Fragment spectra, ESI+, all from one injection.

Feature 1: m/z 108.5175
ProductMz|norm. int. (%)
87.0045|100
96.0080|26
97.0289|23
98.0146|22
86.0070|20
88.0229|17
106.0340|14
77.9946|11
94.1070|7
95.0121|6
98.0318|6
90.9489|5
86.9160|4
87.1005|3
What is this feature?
No formula scored well. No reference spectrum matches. Retention time: 888 s.

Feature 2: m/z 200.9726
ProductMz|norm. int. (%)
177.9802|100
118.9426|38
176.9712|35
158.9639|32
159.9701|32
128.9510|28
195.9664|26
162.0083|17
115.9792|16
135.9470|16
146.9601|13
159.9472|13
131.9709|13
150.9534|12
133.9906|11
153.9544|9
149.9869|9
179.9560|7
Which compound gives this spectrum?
Best ion formula, uncertain: C9H3ClNaO2+. A better scan would help confirm this. Retention time: 891 s.

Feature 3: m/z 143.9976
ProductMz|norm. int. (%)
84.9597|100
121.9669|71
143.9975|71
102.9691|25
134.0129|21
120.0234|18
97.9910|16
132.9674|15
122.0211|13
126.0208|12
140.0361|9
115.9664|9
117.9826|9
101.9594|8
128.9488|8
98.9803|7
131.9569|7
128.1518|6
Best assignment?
Likely inorganic or metal-containing ion. Confidence 0.80. Retention time: 887 s.

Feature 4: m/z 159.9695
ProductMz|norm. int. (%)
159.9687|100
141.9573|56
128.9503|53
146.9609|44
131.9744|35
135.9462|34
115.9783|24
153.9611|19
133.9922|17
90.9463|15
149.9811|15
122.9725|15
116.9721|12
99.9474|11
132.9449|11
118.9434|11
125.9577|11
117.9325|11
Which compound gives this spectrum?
Likely inorganic or metal-containing ion. Confidence 0.80. Retention time: 892 s.

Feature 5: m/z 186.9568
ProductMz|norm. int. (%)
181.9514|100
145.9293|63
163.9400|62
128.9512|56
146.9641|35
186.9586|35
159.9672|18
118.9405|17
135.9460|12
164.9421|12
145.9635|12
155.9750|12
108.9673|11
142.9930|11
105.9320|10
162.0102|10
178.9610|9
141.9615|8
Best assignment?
Likely inorganic or metal-containing ion. Confidence 0.80. Retention time: 888 s.

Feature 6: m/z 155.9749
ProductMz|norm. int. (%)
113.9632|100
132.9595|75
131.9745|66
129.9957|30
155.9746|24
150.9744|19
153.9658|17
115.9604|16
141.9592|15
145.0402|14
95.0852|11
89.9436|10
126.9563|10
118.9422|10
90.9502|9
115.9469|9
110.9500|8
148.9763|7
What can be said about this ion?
Likely inorganic or metal-containing ion. Confidence 0.80. Retention time: 892 s.

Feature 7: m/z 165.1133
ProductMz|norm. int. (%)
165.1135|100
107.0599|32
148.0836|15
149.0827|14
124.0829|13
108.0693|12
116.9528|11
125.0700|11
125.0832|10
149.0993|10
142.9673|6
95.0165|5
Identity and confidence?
Best ion formula, uncertain: C8H13N4+. Retention time: 878 s.

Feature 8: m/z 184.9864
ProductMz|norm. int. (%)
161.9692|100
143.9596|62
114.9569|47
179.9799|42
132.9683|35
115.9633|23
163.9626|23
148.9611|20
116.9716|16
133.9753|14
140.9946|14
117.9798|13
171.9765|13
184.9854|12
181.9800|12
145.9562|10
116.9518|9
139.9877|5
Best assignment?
Likely inorganic or metal-containing ion. Confidence 0.80. Retention time: 880 s.

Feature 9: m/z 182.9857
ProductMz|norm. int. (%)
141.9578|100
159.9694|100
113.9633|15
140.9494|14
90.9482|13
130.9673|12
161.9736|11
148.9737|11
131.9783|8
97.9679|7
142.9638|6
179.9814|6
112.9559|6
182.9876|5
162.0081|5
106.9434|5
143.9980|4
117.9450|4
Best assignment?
Likely inorganic or metal-containing ion. Confidence 0.80. Retention time: 883 s.

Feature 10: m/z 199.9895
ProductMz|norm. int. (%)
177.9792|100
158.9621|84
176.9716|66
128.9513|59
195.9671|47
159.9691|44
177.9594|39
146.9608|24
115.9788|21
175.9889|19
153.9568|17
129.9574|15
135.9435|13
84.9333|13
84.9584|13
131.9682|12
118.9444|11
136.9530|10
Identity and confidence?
Likely inorganic or metal-containing ion. Confidence 0.80. Retention time: 889 s.

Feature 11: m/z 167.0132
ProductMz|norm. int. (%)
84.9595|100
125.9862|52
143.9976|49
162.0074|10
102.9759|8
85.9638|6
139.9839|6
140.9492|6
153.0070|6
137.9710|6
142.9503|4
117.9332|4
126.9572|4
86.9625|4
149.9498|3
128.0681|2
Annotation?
Reads as calcium adduct ion (CaC5H7N2O2+). A better scan would help confirm this. Confidence 0.84. Retention time: 882 s.

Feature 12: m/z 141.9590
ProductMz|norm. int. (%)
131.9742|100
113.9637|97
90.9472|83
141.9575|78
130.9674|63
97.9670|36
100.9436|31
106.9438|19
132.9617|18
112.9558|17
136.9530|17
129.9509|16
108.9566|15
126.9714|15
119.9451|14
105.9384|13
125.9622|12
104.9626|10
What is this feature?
Likely inorganic or metal-containing ion. Confidence 0.80. Retention time: 895 s.

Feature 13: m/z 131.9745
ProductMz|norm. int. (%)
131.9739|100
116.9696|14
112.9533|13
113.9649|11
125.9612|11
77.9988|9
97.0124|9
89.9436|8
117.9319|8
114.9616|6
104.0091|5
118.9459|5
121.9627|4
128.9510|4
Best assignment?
Likely inorganic or metal-containing ion. A better scan would help confirm this. Confidence 0.78. Retention time: 895 s.

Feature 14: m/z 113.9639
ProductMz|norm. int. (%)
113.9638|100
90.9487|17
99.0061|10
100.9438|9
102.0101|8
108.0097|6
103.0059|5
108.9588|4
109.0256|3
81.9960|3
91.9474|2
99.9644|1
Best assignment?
Likely inorganic or metal-containing ion. Confidence 0.80. Retention time: 886 s.

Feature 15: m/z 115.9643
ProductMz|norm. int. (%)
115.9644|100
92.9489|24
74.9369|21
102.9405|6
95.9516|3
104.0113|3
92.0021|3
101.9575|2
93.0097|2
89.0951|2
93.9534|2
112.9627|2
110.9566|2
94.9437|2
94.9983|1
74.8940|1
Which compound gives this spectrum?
Likely inorganic or metal-containing ion. Confidence 0.80. Retention time: 880 s.

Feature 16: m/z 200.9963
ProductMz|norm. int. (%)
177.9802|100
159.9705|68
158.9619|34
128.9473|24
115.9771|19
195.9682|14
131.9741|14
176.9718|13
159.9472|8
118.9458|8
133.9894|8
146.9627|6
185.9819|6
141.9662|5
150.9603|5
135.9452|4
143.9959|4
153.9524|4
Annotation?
Likely inorganic or metal-containing ion. Confidence 0.80. Retention time: 896 s.

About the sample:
Organism: Citrus medica
Acquired on: maXis 4G
Study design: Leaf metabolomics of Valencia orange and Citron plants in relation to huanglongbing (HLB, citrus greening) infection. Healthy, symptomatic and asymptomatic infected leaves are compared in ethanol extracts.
Extract: ethanol
Material: leaf
Strain: Citron
Project: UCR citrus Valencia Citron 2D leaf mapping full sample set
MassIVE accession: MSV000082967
